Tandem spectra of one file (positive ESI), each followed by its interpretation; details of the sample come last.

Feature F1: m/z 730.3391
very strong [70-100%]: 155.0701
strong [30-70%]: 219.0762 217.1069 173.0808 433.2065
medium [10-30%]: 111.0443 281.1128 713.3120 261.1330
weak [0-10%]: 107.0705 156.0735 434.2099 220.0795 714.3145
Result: Precursor loses NH3 to 713.3120. Candidate ion formulas, none certain: C40H48N3O10+, score 0.43. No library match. Retention 275 s.

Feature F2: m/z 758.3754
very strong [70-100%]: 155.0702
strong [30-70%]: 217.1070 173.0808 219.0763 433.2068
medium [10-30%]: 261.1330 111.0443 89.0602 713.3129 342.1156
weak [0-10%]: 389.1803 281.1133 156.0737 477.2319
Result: Precursor loses C2H7N to 713.3129. By mass alone: 89.0602 C4H9O2+. Candidate ion formulas, none certain: C40H56NO13+, score 0.15. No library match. Retention 276 s.

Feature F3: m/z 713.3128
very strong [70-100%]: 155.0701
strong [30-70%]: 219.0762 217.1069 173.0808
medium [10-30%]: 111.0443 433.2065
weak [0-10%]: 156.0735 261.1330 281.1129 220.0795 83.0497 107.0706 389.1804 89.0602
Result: By mass alone: 89.0602 C4H9O2+. No confident formula. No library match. Retention 277 s.

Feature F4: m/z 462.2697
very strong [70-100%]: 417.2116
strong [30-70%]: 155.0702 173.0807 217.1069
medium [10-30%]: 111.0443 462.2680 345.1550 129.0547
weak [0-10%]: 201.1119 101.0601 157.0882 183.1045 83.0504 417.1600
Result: Precursor loses C2H7N to 417.2116. Candidate ion formulas, none certain: C22H40NO9+, score 0.22. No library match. Retention 277 s.

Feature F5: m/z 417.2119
very strong [70-100%]: 155.0701 173.0807
strong [30-70%]: 217.1068 111.0443 [C6H7O2+] 417.2115 [C20H33O9+ precursor]
medium [10-30%]: 345.1541 [C16H25O8+ loss of C4H8O] 129.0547 [C6H9O3+] 101.0600 [C5H9O2+] 83.0496 [C5H7O+] 156.0735
weak [0-10%]: 174.0841 227.1276 [C12H19O4+] 218.1102 183.1015 [C10H15O3+]
Result: Ion C20H33O9+, likely [M+H]+ of C20H32O9; structure open. Estimated probability 0.73. Retention 277 s.
Ranked candidates for C20H32O9 [M+H]+: O=C1CCCCC(=O)OCCOCCOC(=O)CCCCC(=O)OCCCCO1 (in silico) 12%; CC1CCOC(=O)CCCCC(=O)OCCOCCOC(=O)CCCCC(=O)O1 (in silico) 3%; something else 85%

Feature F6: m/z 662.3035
very strong [70-100%]: 155.0701 219.0762 [C11H11N2O3+] 217.1069
strong [30-70%]: 149.0709 [C8H9N2O+] 365.1703 193.0970 [C10H13N2O2+] 645.2759 [C31H41N4O11+ loss of NH3] 173.0808 259.1075 [C14H15N2O3+]
medium [10-30%]: 281.1128 111.0443 [C6H7O2+] 107.0705 [C4H11O3+] 342.1150 646.2794
Result: Best ion formula, uncertain: C31H44N5O11+. Estimated probability 0.63. Retention 278 s.

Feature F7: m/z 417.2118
very strong [70-100%]: 155.0701 173.0807
strong [30-70%]: 111.0443 [C6H7O2+] 217.1068 417.2115 [C20H33O9+ precursor]
medium [10-30%]: 129.0547 [C6H9O3+] 345.1539 [C16H25O8+ loss of C4H8O] 101.0600 [C5H9O2+] 83.0496 [C5H7O+] 156.0735
weak [0-10%]: 174.0841 227.1274 [C12H19O4+] 218.1103 183.1014 [C10H15O3+]
Result: Ion C20H33O9+, likely [M+H]+ of C20H32O9; structure open. Estimated probability 0.73. Retention 282 s.
Ranked candidates for C20H32O9 [M+H]+: O=C1CCCCC(=O)OCCOCCOC(=O)CCCCC(=O)OCCCCO1 (in silico) 12%; CC1CCOC(=O)CCCCC(=O)OCCOCCOC(=O)CCCCC(=O)O1 (in silico) 3%; something else 85%

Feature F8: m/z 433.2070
very strong [70-100%]: 155.0701
medium [10-30%]: 173.0808 433.2065 [C20H33O10+ precursor] 217.1069 111.0443 [C6H7O2+]
weak [0-10%]: 417.2115 156.0735 83.0497 [C5H7O+] 389.1802 [C18H29O9+ loss of C2H4O] 127.0754 [C7H11O2+] 345.1539 [C16H25O8+ loss of C4H8O2] 129.0547 [C6H9O3+] 101.0600 113.0599
Result: [M+H]+ of C20H32O10; best candidate, uncertain: 1,4,7,14,17,20-hexaoxacyclohexacosane-8,13,21,26-tetrone, O=C1CCCCC(=O)OCCOCCOC(=O)CCCCC(=O)OCCOCCO1. Estimated probability 0.67. Retention 283 s.
Ranked candidates for C20H32O10 [M+H]+: 1,4,7,14,17,20-hexaoxacyclohexacosane-8,13,21,26-tetrone, O=C1CCCCC(=O)OCCOCCOC(=O)CCCCC(=O)OCCOCCO1 67%; something else 33%

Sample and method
Organism or sample type: Homo sapiens
Instrument: Q Exactive
Study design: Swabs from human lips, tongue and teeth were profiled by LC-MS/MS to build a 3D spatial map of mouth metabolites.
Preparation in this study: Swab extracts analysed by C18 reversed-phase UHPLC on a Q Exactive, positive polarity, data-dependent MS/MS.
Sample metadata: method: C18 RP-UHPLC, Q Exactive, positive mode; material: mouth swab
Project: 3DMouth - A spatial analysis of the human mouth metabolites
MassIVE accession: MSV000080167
